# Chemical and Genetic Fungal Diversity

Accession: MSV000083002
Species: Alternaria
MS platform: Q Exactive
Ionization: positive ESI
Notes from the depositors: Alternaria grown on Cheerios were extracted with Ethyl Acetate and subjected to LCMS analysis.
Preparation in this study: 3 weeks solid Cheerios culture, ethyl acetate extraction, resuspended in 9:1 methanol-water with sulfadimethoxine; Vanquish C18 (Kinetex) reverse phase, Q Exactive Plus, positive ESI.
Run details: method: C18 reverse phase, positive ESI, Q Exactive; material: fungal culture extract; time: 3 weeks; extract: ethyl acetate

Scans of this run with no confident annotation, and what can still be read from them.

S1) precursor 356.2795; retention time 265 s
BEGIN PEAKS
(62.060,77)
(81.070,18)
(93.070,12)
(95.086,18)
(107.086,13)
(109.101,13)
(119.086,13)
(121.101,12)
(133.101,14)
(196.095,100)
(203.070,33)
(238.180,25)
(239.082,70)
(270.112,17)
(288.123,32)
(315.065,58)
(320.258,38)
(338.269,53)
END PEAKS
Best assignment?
Ion C20H38NO4+, likely [M+H]+ of C20H37NO4; structure open. (p = 0.79).
Annotated peaks: 62.060 C2H8NO+; 81.070 C6H9+; 93.070 C7H9+; 95.086 C7H11+; 107.086 C8H11+; 109.101 C8H13+; 119.086 C9H11+; 238.180 C14H24NO2+; 320.258 C20H34NO2+; 338.269 C20H36NO3+

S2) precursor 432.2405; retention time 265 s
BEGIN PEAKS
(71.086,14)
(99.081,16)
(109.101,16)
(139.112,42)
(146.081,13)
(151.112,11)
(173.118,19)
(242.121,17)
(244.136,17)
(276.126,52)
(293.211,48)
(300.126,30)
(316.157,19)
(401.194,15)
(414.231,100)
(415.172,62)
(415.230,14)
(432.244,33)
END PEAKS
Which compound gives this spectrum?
Ion C21H38NO6S+, likely [M+H]+ of C21H37NO6S; structure open. (p = 0.73).
Annotated peaks: 71.086 C5H11+; 99.081 C6H11O+; 109.101 C8H13+; 139.112 C9H15O+; 146.081 C6H12NO3+; 151.112 C10H15O+; 173.118 C9H17O3+; 242.121 C12H20NO2S+; 244.136 C12H22NO2S+; 276.126 C12H22NO4S+; 293.211 C18H29O3+; 300.126 C14H22NO4S+; 316.157 C15H26NO4S+; 414.231 C21H36NO5S+; 432.244 precursor

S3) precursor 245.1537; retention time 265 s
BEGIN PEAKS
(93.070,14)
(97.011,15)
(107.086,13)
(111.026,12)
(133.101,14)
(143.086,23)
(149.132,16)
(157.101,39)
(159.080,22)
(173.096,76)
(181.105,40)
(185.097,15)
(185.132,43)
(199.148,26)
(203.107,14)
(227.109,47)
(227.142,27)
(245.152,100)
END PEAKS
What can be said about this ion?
Neutral losses: C3H6 to 203.107, CH2O2 to 199.148, C2H4O2 to 185.132. By mass alone: 157.101 C12H13+, 149.132 C11H17+, 143.086 C11H11+, 107.086 C8H11+, 93.070 C7H9+. No formula scored well. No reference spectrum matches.

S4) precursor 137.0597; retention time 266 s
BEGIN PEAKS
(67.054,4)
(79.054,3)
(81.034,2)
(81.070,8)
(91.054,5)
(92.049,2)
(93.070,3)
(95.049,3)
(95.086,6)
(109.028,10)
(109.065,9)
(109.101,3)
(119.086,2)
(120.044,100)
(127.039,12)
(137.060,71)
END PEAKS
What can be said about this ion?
Composition C8H9O2+; not identified further.

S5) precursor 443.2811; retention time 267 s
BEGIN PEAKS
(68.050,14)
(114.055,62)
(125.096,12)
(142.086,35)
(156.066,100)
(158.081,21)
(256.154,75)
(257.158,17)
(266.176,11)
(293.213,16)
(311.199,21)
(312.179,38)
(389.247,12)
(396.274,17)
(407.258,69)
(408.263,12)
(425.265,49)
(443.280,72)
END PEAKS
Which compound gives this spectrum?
By mass alone: 158.081 C7H12NO3+, 156.066 C7H10NO3+, 142.086 C7H12NO2+, 125.096 C8H13O+, 114.055 C5H8NO2+, 68.050 C4H6N+. No formula scored well. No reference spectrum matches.

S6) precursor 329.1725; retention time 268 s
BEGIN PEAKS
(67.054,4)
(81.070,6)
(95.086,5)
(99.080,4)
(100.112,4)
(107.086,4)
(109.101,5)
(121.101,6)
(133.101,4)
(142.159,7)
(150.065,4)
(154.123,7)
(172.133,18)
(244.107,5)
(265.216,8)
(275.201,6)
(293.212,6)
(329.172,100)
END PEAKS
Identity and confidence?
Ion C18H26NaO4+, likely [M+Na]+ of C18H26O4; structure open. A better scan would help confirm this. (p = 0.75).
Annotated peaks: 67.054 C5H7+; 81.070 C6H9+; 95.086 C7H11+; 99.080 C6H11O+; 107.086 C8H11+; 109.101 C8H13+; 244.107 C13H17NaO3+•; 329.172 precursor

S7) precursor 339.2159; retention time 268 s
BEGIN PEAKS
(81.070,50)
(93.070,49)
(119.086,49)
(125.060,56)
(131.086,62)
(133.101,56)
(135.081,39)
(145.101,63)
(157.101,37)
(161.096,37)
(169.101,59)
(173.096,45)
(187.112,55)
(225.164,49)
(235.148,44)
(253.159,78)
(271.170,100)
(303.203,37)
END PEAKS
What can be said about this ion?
Ion formula probably C19H31O5+. (p = 0.61).
Annotated peaks: 81.070 C6H9+; 93.070 C7H9+; 119.086 C9H11+; 125.060 C7H9O2+; 131.086 C10H11+; 135.081 C9H11O+; 145.101 C11H13+; 157.101 C12H13+; 161.096 C11H13O+; 169.101 C13H13+; 173.096 C12H13O+; 225.164 C17H21+; 235.148 C18H19+; 253.159 C18H21O+; 271.170 C18H23O2+

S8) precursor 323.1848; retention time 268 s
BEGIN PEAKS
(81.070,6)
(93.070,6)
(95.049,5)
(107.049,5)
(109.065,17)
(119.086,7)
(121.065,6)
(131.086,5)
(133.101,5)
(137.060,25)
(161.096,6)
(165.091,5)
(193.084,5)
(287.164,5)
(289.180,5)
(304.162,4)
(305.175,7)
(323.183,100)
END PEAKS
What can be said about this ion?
Neutral losses: H2O to 305.175, 2 H2O to 287.164. Ranked ion formulas (unconfirmed): C18H27O5+ 0.86. Assuming C18H27O5+: assigned ions: 305.175 C18H25O4+, 287.164 C18H23O3+, 165.091 C10H13O2+, 161.096 C11H13O+, 137.060 C8H9O2+, 131.086 C10H11+, 121.065 C8H9O+, 119.086 C9H11+, 109.065 C7H9O+, 107.049 C7H7O+, 95.049 C6H7O+, 93.070 C7H9+, 81.070 C6H9+. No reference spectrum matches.

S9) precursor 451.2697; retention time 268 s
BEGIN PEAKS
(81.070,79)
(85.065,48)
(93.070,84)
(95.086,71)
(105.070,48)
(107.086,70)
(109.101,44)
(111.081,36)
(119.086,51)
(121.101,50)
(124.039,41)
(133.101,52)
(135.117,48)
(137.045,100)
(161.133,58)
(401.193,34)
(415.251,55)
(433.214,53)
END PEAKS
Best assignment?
Ion C25H39O7+, likely [M+H]+ of C25H38O7; structure open. (p = 0.73).
Annotated peaks: 81.070 C6H9+; 85.065 C5H9O+; 93.070 C7H9+; 95.086 C7H11+; 105.070 C8H9+; 107.086 C8H11+; 109.101 C8H13+; 111.081 C7H11O+; 119.086 C9H11+; 135.117 C10H15+; 137.045 C4H9O5+; 161.133 C12H17+

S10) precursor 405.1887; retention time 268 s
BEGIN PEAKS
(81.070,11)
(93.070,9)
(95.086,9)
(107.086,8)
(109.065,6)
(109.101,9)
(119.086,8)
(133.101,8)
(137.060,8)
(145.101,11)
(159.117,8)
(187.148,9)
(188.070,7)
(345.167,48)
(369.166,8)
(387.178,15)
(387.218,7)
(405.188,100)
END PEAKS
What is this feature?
Ion C20H30NaO7+, likely [M+Na]+ of C20H30O7; structure open. (p = 0.74).
Annotated peaks: 81.070 C6H9+; 93.070 C7H9+; 95.086 C7H11+; 107.086 C8H11+; 109.065 C7H9O+; 109.101 C8H13+; 119.086 C9H11+; 137.060 C8H9O2+; 145.101 C11H13+; 159.117 C12H15+; 187.148 C14H19+; 345.167 C18H26NaO5+; 387.178 C20H28NaO6+; 405.188 precursor

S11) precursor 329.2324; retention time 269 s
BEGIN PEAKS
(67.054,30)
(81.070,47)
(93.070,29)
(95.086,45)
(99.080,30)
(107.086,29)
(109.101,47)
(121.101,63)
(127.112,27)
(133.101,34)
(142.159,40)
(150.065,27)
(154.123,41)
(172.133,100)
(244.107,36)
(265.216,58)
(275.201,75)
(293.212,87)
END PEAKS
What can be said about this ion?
Composition C18H33O5+; not identified further. (p = 0.96).
Annotated peaks: 67.054 C5H7+; 81.070 C6H9+; 93.070 C7H9+; 95.086 C7H11+; 99.080 C6H11O+; 107.086 C8H11+; 109.101 C8H13+; 127.112 C8H15O+; 265.216 C17H29O2+; 275.201 C18H27O2+; 293.212 C18H29O3+

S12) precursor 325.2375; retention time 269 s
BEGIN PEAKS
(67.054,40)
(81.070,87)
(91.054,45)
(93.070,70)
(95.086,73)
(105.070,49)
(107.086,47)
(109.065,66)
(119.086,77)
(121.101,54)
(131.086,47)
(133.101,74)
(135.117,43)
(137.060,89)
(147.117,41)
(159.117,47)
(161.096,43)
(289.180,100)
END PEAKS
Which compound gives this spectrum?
Composition C19H33O4+; not identified further. (p = 1.00).
Annotated peaks: 67.054 C5H7+; 81.070 C6H9+; 91.054 C7H7+; 93.070 C7H9+; 95.086 C7H11+; 105.070 C8H9+; 107.086 C8H11+; 109.065 C7H9O+; 119.086 C9H11+; 131.086 C10H11+; 135.117 C10H15+; 137.060 C8H9O2+; 147.117 C11H15+; 159.117 C12H15+; 161.096 C11H13O+

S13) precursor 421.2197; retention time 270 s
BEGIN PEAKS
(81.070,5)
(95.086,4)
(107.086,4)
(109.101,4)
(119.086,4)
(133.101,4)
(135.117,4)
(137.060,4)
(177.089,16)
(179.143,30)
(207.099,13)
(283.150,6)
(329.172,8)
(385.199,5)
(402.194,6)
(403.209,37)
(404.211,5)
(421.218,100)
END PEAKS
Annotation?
Ion formula probably C21H34NaO7+. (p = 0.87).
Annotated peaks: 81.070 C6H9+; 95.086 C7H11+; 107.086 C8H11+; 109.101 C8H13+; 119.086 C9H11+; 135.117 C10H15+; 137.060 C8H9O2+; 177.089 C9H14NaO2+; 179.143 C12H19O+; 207.099 C10H16NaO3+; 329.172 C18H26NaO4+; 403.209 C21H32NaO6+; 421.218 precursor

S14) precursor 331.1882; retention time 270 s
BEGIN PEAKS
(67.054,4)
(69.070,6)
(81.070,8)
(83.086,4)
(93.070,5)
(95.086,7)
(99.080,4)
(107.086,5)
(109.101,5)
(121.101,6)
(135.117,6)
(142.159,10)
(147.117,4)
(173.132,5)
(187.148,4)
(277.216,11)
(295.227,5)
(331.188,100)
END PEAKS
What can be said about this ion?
Ion formula probably C18H28NaO4+. A better scan would help confirm this. (p = 0.80).
Annotated peaks: 67.054 C5H7+; 69.070 C5H9+; 81.070 C6H9+; 83.086 C6H11+; 93.070 C7H9+; 95.086 C7H11+; 99.080 C6H11O+; 107.086 C8H11+; 109.101 C8H13+; 135.117 C10H15+; 147.117 C11H15+; 173.132 C13H17+; 187.148 C14H19+; 331.188 precursor

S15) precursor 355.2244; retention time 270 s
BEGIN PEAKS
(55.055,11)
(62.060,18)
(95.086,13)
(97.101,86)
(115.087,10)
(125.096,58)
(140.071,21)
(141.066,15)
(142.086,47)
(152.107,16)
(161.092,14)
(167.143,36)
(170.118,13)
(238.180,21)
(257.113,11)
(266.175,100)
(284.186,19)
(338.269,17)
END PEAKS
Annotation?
Ion formula probably C18H31N2O5+. (p = 0.71).
Ranked candidates for C18H30N2O5 [M+H]+: CCC(C)C1OC(=O)C(C)NC(=O)CN(C)C(=O)C(C)(C)C(=O)C1C 0.19; other 0.81
Annotated peaks: 55.055 C4H7+; 62.060 C2H8NO+; 95.086 C7H11+; 97.101 C7H13+; 115.087 C5H11N2O+; 125.096 C8H13O+; 140.071 C7H10NO2+; 141.066 C6H9N2O2+; 142.086 C7H12NO2+; 152.107 C9H14NO+; 161.092 C6H13N2O3+; 167.143 C11H19O+; 170.118 C9H16NO2+; 238.180 C14H24NO2+; 257.113 C11H17N2O5+; 266.175 C15H24NO3+; 284.186 C15H26NO4+
